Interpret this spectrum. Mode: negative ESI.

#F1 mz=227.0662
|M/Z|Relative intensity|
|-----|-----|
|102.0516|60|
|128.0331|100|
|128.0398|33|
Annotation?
Best ion formula, uncertain: C9H11N2O5-. Possibly formed in the source. Some main peaks are unassigned, so the spectrum may be mixed. The spectrum may be mixed. Retention time: 346 s. CE 30.

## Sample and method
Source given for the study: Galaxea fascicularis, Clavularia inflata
MS platform: ABI Sciex 6600 TripleTOF
Material: whole coral holobiont
Time: 72 h
Method: HILIC, negative mode
Treatment: heat stress (33 °C)
Run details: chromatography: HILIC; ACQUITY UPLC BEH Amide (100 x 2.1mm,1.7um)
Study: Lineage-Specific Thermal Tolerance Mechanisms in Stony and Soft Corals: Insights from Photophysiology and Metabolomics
